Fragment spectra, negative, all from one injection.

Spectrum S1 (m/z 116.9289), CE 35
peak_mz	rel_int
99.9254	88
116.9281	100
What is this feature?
Reads as inorganic or metal-containing ion. A better scan would help confirm this. Eluted at 2.1 min.

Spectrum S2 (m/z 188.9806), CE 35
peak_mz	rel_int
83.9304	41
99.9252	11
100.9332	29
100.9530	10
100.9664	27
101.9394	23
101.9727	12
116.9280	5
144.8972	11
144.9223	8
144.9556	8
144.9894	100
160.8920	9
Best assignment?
Reads as inorganic or metal-containing ion. Eluted at 2.1 min.

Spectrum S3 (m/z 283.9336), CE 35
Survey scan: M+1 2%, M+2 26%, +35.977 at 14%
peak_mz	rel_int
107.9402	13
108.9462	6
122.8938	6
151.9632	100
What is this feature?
Reads as inorganic or metal-containing ion. Eluted at 2.1 min.

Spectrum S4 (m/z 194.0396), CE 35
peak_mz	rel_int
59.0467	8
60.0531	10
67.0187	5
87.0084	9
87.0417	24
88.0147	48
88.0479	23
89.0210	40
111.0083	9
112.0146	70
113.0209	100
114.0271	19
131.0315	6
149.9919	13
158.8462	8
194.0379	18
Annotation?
Reads as magnesium adduct ion (MgC3H10N2O6-). Eluted at 2.1 min.

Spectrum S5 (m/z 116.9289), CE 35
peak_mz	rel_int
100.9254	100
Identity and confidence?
Reads as inorganic or metal-containing ion. Eluted at 2.1 min.

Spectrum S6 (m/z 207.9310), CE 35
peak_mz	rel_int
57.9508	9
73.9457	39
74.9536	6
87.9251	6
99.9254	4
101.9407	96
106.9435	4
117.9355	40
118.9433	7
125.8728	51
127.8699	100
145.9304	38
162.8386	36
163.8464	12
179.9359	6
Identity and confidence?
Reads as inorganic or metal-containing ion. Eluted at 2.1 min.

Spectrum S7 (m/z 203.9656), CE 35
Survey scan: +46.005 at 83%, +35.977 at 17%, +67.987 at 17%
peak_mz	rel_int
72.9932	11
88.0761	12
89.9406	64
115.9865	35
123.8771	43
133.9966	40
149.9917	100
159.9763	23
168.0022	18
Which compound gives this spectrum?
Not annotated. Eluted at 2.1 min.

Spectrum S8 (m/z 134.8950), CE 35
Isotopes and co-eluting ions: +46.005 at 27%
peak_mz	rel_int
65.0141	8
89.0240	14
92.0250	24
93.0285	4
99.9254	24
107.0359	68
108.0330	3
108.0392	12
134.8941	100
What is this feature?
Unassigned. Eluted at 2.1 min.

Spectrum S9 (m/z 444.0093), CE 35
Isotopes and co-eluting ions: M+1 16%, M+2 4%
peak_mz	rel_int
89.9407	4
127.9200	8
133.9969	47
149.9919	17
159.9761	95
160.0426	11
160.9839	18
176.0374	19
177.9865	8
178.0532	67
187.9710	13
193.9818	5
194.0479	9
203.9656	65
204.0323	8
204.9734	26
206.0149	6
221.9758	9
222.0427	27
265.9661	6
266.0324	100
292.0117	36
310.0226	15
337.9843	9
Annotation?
Formula candidates: C14H11N3O12P- (91% of fragment height). If right, neutral C14H12N3O12P, [M-H]-. Assuming C14H11N3O12P-: fragments: 310.0226 C11H9N3O6P-, 292.0117 C11H7N3O5P-, 266.0324 C10H9N3O4P-, 204.9734 C4HN2O8-, 160.9839 C3HN2O6-. Eluted at 2.1 min.

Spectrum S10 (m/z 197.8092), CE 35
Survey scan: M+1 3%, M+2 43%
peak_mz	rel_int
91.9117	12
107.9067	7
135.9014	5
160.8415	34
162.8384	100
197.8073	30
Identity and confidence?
Reads as inorganic or metal-containing ion. Eluted at 2.1 min.

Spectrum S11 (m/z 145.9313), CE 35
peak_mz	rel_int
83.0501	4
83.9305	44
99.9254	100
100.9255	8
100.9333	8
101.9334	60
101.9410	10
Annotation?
Reads as inorganic or metal-containing ion. Eluted at 2.1 min.

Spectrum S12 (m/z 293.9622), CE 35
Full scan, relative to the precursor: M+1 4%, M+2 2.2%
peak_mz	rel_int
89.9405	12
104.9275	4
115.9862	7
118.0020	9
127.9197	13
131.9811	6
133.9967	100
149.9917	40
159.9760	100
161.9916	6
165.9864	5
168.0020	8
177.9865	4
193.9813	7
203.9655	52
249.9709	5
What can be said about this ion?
Reads as inorganic or metal-containing ion. Eluted at 2.1 min.

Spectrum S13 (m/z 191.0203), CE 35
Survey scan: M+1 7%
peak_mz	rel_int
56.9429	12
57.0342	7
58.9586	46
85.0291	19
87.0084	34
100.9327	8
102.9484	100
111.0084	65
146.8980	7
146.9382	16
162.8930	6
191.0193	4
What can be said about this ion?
Best structure, with high confidence: Citric acid, O=C(O)CC(O)(CC(=O)O)C(=O)O (C6H8O7, [M-H]-). Much of the strong signal is not assigned to this ion. Eluted at 2.1 min.

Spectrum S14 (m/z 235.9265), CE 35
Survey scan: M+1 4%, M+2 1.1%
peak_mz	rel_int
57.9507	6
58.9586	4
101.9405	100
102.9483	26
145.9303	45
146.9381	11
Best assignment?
Reads as inorganic or metal-containing ion. Eluted at 2.1 min.

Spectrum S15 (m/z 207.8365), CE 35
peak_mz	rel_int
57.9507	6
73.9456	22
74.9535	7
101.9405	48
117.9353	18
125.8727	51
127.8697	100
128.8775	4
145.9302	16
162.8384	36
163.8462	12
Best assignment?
Reads as inorganic or metal-containing ion. The spectrum may be mixed. Eluted at 2.1 min.

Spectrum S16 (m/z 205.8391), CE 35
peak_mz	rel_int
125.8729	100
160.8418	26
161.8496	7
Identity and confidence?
Reads as inorganic or metal-containing ion. Eluted at 2.1 min.

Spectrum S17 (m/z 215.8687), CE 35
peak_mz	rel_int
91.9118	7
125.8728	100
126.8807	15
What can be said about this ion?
Reads as inorganic or metal-containing ion. Eluted at 2.1 min.

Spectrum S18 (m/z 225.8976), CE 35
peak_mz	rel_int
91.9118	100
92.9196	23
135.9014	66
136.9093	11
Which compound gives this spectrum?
Reads as inorganic or metal-containing ion. Eluted at 2.1 min.

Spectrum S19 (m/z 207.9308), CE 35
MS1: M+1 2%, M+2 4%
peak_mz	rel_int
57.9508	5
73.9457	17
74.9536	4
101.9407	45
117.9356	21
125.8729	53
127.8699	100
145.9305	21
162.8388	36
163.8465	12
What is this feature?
Reads as inorganic or metal-containing ion. Eluted at 2.2 min.

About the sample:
Organism: Homo sapiens
Instrument: Thermo Orbitrap Fusion Lumos Tribrid
Sample: clinical group: leukemia; material: pre-infusion CD19 CAR-T cells; method: reversed-phase negative mode; outcome: Short term responders; sample source: CAR-T cells
Study: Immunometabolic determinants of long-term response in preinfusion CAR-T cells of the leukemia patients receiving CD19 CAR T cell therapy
